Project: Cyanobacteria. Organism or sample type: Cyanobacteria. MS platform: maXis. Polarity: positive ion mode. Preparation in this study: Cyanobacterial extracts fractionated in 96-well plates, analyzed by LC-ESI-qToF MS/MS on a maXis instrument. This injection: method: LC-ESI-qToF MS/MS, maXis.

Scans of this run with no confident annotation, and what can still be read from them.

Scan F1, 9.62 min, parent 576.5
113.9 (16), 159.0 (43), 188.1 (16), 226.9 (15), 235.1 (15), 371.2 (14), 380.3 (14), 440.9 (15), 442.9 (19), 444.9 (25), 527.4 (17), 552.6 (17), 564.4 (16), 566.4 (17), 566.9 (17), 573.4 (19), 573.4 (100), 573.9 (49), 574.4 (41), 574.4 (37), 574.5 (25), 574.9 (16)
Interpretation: Tentative composition C34H67KNO3+. Another ion of the same compound would help confirm this.

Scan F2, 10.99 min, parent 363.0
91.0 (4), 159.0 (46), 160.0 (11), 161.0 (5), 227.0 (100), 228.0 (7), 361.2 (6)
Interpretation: Reads as inorganic or metal-containing ion. (p = 0.80)

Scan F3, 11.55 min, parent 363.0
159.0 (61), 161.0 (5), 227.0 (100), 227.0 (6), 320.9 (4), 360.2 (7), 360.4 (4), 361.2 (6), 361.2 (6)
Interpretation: Reads as inorganic or metal-containing ion. (p = 0.80)

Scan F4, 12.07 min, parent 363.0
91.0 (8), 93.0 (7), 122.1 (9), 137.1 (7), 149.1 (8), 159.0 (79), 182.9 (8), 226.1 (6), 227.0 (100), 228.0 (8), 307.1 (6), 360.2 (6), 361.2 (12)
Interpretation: Reads as inorganic or metal-containing ion. (p = 0.80)

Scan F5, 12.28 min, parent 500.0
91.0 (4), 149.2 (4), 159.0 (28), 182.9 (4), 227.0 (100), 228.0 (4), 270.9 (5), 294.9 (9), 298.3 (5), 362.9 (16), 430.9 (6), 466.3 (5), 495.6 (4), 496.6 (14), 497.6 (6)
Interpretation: Reads as inorganic or metal-containing ion. (p = 0.80)

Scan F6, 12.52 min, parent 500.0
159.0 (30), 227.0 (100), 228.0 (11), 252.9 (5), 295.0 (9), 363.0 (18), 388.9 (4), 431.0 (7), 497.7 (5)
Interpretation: Reads as inorganic or metal-containing ion. A better scan would help confirm this. (p = 0.63)
